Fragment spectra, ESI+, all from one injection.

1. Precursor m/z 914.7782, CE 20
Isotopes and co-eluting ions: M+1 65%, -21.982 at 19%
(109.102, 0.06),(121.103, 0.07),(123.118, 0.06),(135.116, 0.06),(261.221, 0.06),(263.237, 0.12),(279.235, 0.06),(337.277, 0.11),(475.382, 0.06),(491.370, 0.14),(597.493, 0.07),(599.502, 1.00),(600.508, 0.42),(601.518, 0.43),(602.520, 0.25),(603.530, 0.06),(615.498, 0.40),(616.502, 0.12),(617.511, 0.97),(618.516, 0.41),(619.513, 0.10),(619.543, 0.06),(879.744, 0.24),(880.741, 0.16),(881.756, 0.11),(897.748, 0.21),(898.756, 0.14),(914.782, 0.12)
Tentative composition C57H104NO7+. RT = 445 s.
Peak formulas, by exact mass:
  914.782: C57H104NO7+ precursor
  880.741: C56H98NO6+ (loss of CH6O)
  879.744: C57H99O6+ (loss of H2O + NH3)
  617.511: C39H69O5+
  615.498: C39H67O5+
  601.518: C39H69O4+
  599.502: C39H67O4+
  491.370: C37H47+
  337.277: C24H35N+•
  263.237: C18H31O+
  261.221: C18H29O+
  135.116: C10H15+
  123.118: C9H15+
  109.102: C8H13+

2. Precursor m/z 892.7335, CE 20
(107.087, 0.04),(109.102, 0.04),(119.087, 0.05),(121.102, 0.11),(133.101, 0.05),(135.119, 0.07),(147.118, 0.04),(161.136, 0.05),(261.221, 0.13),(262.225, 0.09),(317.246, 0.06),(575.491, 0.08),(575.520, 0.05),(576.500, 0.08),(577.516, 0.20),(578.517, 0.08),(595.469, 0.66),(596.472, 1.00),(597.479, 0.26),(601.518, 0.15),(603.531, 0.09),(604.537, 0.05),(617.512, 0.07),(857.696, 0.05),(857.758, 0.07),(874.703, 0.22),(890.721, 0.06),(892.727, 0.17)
The ion is C57H98NO6+. Likely class: Glycerolipids. This scan alone may not settle the call. (p = 0.93). RT = 446 s.
Peak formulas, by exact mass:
  874.703: C57H94O6+•
  617.512: C39H69O5+
  601.518: C39H69O4+
  597.479: C38H63NO4+•
  595.469: C39H63O4+
  578.517: C36H68NO4+
  577.516: C37H69O4+
  576.500: C36H66NO4+
  575.520: C41H67O+
  317.246: C21H33O2+
  261.221: C18H29O+
  133.101: C10H13+
  121.102: C9H13+
  109.102: C8H13+
  107.087: C8H11+

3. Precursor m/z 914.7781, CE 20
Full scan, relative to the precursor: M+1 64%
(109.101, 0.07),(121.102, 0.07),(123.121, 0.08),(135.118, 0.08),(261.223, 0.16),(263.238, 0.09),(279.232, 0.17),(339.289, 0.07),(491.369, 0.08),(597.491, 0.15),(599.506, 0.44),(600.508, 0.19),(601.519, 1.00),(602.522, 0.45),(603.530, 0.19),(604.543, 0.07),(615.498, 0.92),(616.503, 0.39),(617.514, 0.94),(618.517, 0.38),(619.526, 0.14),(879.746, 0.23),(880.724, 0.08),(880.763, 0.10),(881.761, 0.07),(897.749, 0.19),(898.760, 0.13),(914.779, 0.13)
Tentative composition C57H104NO7+. RT = 447 s.
Peak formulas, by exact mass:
  914.779: C57H104NO7+ precursor
  898.760: C57H102O7+•
  897.749: C57H101O7+ (loss of NH3)
  879.746: C57H99O6+ (loss of H2O + NH3)
  619.526: C39H71O5+
  617.514: C39H69O5+
  615.498: C39H67O5+
  601.519: C39H69O4+
  599.506: C39H67O4+
  597.491: C39H65O4+
  491.369: C37H47+
  339.289: C21H39O3+
  279.232: C18H31O2+
  263.238: C18H31O+
  261.223: C18H29O+
  121.102: C9H13+
  109.101: C8H13+

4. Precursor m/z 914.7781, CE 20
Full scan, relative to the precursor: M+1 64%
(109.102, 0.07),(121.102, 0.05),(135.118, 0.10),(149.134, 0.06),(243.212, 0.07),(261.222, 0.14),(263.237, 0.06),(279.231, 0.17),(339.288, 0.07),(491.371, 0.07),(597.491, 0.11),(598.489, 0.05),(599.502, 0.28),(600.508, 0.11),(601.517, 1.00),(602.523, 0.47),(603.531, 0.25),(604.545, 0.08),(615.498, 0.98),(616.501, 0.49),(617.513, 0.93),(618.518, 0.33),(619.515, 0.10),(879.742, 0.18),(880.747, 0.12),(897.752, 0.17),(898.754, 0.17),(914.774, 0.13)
Tentative composition C57H104NO7+. RT = 448 s.
Peak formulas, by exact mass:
  914.774: C57H104NO7+ precursor
  898.754: C56H100NO7+ (loss of CH4)
  897.752: C57H101O7+ (loss of NH3)
  880.747: C57H100O6+•
  879.742: C57H99O6+ (loss of H2O + NH3)
  617.513: C39H69O5+
  615.498: C39H67O5+
  601.517: C39H69O4+
  599.502: C39H67O4+
  597.491: C39H65O4+
  491.371: C30H51O5+
  339.288: C21H39O3+
  279.231: C18H31O2+
  263.237: C18H31O+
  261.222: C18H29O+
  243.212: C18H27+
  135.118: C10H15+
  121.102: C9H13+
  109.102: C8H13+

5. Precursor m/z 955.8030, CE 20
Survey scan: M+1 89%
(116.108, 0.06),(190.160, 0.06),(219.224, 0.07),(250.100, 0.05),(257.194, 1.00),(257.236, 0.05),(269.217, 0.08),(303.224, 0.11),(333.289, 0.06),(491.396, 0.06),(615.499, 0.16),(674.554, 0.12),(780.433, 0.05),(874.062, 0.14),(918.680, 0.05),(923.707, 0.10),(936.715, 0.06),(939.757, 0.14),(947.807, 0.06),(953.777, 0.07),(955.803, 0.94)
Tentative composition C59H107N2O7+. Another ion of the same compound would help confirm this. Some main peaks are unassigned, so the spectrum may be mixed. RT = 450 s

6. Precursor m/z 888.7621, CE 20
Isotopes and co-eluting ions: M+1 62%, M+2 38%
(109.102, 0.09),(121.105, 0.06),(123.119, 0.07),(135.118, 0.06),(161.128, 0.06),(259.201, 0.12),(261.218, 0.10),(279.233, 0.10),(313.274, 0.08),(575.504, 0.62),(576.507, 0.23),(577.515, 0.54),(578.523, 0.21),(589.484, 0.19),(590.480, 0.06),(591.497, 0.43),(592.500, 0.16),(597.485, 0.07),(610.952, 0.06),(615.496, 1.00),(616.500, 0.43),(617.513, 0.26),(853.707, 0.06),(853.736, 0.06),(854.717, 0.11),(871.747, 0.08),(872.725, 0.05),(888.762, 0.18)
Tentative composition C55H102NO7+. RT = 450 s.
Peak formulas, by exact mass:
  888.762: C55H102NO7+ precursor
  617.513: C39H69O5+
  615.496: C39H67O5+
  591.497: C37H67O5+
  590.480: C36H64NO5+
  589.484: C37H65O5+
  575.504: C37H67O4+
  313.274: C19H37O3+
  279.233: C18H31O2+
  109.102: C8H13+

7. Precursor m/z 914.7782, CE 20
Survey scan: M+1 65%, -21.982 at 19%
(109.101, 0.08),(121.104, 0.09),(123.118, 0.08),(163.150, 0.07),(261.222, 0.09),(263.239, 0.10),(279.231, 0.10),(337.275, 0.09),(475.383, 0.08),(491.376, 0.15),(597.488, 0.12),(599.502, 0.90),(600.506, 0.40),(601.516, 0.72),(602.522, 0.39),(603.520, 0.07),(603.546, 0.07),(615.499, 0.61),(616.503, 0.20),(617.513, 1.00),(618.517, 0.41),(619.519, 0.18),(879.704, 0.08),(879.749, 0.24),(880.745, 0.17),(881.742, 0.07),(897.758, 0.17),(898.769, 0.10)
Tentative composition C57H104NO7+. RT = 446 s.
Peak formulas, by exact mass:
  897.758: C57H101O7+ (loss of NH3)
  879.749: C57H99O6+ (loss of H2O + NH3)
  617.513: C39H69O5+
  615.499: C39H67O5+
  601.516: C39H69O4+
  599.502: C39H67O4+
  597.488: C39H65O4+
  491.376: C33H49NO2+•
  337.275: C21H37O3+
  279.231: C18H31O2+
  261.222: C18H29O+
  123.118: C9H15+
  109.101: C8H13+

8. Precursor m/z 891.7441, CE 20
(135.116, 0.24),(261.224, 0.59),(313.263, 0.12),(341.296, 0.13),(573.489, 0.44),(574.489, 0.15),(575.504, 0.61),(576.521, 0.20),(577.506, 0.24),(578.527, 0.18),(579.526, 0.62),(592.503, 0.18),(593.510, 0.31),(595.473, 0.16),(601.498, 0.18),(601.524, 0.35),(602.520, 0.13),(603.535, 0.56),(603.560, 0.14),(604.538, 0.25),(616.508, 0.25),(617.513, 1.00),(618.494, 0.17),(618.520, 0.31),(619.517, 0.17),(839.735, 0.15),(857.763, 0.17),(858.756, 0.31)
Likely formula C58H98O6 ([M+H]+, ion C58H99O6+). This scan alone may not settle the call. (p = 0.71). RT = 451 s.
Peak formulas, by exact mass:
  618.520: C39H70O5+•
  617.513: C39H69O5+
  616.508: C39H68O5+•
  603.535: C39H71O4+
  601.498: C42H65O2+
  595.473: C39H63O4+
  593.510: C37H69O5+
  592.503: C37H68O5+•
  575.504: C37H67O4+
  573.489: C37H65O4+
  135.116: C10H15+

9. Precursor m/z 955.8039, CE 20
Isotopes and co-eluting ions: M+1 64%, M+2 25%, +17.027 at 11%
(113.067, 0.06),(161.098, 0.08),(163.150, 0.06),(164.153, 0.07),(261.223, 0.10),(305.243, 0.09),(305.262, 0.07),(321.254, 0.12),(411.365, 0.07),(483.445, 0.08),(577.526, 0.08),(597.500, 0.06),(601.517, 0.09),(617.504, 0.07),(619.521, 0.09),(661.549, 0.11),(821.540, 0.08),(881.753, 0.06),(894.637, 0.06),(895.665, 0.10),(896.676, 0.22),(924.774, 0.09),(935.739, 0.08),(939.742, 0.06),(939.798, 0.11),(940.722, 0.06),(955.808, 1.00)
The ion is C59H107N2O7+. Another ion of the same compound would help confirm this. RT = 448 s

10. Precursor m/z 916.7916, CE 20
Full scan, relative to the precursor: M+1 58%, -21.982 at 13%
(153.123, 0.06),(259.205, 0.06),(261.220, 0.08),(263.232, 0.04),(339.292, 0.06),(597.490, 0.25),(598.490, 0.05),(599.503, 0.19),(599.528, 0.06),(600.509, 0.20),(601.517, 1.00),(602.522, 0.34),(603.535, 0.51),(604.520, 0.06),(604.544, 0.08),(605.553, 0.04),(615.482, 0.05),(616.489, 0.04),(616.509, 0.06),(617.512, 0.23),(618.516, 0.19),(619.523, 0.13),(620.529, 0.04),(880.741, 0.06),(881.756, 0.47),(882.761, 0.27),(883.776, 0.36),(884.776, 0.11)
Tentative composition C57H106NO7+. RT = 442 s.
Peak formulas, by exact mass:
  881.756: C57H101O6+ (loss of H2O + NH3)
  617.512: C39H69O5+
  605.553: C39H73O4+
  603.535: C39H71O4+
  601.517: C39H69O4+
  600.509: C39H68O4+•
  599.503: C39H67O4+
  261.220: C18H29O+
  259.205: C18H27O+

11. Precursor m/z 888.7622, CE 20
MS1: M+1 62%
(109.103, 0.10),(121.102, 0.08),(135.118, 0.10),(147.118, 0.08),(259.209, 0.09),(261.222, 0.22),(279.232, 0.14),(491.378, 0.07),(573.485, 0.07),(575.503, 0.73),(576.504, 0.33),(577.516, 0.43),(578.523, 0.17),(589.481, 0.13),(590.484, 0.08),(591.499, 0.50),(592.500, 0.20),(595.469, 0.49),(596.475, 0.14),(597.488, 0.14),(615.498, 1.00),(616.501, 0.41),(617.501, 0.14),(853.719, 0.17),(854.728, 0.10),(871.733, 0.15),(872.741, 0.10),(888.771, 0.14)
Tentative composition C55H102NO7+. RT = 448 s.
Peak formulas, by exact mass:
  888.771: C55H102NO7+ precursor
  854.728: C54H96NO6+ (loss of CH6O)
  615.498: C39H67O5+
  591.499: C37H67O5+
  589.481: C37H65O5+
  577.516: C37H69O4+
  575.503: C37H67O4+
  573.485: C37H65O4+
  279.232: C18H31O2+
  261.222: C18H29O+
  121.102: C9H13+

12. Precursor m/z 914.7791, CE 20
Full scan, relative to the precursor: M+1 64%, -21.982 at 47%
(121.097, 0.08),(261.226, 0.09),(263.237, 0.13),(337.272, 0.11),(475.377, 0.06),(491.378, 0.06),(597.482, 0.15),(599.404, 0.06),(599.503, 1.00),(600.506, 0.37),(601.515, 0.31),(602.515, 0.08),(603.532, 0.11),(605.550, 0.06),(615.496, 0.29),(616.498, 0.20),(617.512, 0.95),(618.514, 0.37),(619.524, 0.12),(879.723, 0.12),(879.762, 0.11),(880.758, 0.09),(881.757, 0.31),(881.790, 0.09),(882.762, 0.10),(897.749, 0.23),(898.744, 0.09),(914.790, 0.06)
Tentative composition C57H104NO7+. RT = 443 s.
Peak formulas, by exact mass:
  914.790: C57H104NO7+ precursor
  898.744: C56H100NO7+ (loss of CH4)
  897.749: C57H101O7+ (loss of NH3)
  879.762: C57H101NO5+•
  617.512: C39H69O5+
  615.496: C39H67O5+
  605.550: C39H73O4+
  603.532: C39H71O4+
  602.515: C38H68NO4+
  599.503: C39H67O4+
  475.377: C30H51O4+
  337.272: C21H37O3+
  263.237: C18H31O+

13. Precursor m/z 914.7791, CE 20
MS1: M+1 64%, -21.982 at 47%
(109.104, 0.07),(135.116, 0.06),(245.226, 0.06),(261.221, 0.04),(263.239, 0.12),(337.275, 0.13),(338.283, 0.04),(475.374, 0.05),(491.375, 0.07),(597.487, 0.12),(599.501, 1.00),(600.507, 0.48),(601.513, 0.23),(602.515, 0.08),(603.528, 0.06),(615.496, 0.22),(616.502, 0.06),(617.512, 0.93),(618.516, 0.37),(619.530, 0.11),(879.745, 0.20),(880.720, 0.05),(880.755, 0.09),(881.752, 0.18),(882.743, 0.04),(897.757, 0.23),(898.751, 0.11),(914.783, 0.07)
Tentative composition C57H104NO7+. RT = 444 s.
Peak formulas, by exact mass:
  914.783: C57H104NO7+ precursor
  898.751: C56H100NO7+ (loss of CH4)
  897.757: C57H101O7+ (loss of NH3)
  881.752: C56H99NO6+•
  879.745: C57H99O6+ (loss of H2O + NH3)
  619.530: C39H71O5+
  617.512: C39H69O5+
  615.496: C39H67O5+
  599.501: C39H67O4+
  597.487: C39H65O4+
  338.283: C24H36N+
  337.275: C21H37O3+
  245.226: C18H29+

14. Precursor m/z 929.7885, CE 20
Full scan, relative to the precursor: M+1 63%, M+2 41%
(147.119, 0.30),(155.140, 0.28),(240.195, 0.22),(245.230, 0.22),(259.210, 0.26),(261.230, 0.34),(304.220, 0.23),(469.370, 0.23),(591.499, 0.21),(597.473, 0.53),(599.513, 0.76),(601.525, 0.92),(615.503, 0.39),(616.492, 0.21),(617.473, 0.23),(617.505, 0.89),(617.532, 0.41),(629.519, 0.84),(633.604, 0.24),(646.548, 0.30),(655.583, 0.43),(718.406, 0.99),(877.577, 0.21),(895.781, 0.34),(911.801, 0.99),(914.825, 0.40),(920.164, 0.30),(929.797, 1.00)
The ion is C57H105N2O7+. Another ion of the same compound would help confirm this. (p = 0.98). RT = 449 s.
Peak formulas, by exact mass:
  929.797: C57H105N2O7+ precursor
  617.532: C36H73O7+
  617.505: C38H67NO5+•
  616.492: C38H66NO5+
  599.513: C38H67N2O3+
  597.473: C35H65O7+
  591.499: C37H67O5+
  304.220: C23H28+•
  240.195: C14H26NO2+

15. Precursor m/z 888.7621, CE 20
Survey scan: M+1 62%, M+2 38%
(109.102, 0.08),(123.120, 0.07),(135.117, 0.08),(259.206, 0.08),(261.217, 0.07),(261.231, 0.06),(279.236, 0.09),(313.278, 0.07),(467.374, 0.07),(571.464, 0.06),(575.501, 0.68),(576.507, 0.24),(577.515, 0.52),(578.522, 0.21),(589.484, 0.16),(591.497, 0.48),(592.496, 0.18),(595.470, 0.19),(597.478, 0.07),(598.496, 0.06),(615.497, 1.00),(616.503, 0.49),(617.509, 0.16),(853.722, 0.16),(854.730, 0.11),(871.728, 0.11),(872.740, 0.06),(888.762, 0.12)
Tentative composition C55H102NO7+. RT = 449 s.
Peak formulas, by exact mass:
  888.762: C55H102NO7+ precursor
  615.497: C39H67O5+
  592.496: C36H66NO5+
  591.497: C37H67O5+
  589.484: C37H65O5+
  575.501: C37H67O4+
  467.374: C28H51O5+
  259.206: C18H27O+
  135.117: C10H15+
  109.102: C8H13+

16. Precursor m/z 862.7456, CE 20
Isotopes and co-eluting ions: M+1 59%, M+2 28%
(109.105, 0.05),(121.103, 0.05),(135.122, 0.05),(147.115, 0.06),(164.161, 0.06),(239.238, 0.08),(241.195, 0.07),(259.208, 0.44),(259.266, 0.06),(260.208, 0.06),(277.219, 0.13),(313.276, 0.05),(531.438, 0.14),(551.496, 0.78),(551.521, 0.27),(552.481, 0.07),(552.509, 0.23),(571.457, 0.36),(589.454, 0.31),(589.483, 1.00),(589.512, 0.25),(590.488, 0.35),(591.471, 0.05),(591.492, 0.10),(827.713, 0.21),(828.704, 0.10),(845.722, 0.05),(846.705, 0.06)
Tentative composition C53H100NO7+. RT = 442 s.
Peak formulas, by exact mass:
  845.722: C53H97O7+ (loss of NH3)
  828.704: C52H94NO6+ (loss of CH6O)
  827.713: C53H95O6+ (loss of H2O + NH3)
  589.483: C37H65O5+
  571.457: C33H63O7+
  531.438: C34H59O4+
  241.195: C18H25+
  239.238: C16H31O+

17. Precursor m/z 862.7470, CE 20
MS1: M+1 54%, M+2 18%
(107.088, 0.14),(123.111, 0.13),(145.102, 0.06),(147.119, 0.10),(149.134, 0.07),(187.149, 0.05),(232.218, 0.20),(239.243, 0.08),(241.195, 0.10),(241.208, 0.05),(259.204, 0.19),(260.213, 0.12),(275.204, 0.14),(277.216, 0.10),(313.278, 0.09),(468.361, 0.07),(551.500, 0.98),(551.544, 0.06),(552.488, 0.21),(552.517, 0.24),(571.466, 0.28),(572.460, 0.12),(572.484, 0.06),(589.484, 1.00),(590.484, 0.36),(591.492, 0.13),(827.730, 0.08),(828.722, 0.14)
Tentative composition C53H100NO7+. This scan alone may not settle the call. RT = 444 s

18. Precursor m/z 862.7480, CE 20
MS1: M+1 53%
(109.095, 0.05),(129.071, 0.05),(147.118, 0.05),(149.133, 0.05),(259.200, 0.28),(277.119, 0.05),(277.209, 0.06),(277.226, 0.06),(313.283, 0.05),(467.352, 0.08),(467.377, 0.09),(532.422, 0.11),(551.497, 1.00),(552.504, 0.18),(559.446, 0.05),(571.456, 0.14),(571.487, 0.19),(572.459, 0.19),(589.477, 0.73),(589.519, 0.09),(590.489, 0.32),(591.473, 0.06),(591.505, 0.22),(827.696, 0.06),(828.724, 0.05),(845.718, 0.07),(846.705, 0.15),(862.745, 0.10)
Tentative composition C53H100NO7+. This scan alone may not settle the call. Some main peaks are unassigned, so the spectrum may be mixed. RT = 447 s

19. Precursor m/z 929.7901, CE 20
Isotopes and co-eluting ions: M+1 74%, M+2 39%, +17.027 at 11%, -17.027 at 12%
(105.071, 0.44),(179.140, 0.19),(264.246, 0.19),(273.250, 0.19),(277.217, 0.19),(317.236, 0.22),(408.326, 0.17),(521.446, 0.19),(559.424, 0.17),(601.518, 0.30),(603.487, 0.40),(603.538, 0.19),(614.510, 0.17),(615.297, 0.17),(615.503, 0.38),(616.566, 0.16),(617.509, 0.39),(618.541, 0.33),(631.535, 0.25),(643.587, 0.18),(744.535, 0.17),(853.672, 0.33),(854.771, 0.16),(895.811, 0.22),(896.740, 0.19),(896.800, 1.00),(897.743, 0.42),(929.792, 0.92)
Tentative composition C57H105N2O7+. Another ion of the same compound would help confirm this. (p = 0.67). RT = 446 s.
Peak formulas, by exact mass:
  929.792: C57H105N2O7+ precursor
  897.743: C56H99NO7+•
  643.587: C39H79O6+
  617.509: C34H69N2O7+
  616.566: C40H74NO3+
  603.538: C39H71O4+
  603.487: C37H65NO5+•
  559.424: C34H57NO5+•
  521.446: C32H59NO4+•
  408.326: C28H42NO+
  317.236: C20H31NO2+•
  277.217: C18H29O2+
  179.140: C7H19N2O3+
  105.071: C8H9+

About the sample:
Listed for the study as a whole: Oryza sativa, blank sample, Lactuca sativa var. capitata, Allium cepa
MS platform: Waters Xevo G2 Q-Tof
This injection: cultivar: Masshokutou; bio material: MAFF:JP27603; organism: Glycine max; tissue: seed; biomaterial provider: NARO Genebank
Project: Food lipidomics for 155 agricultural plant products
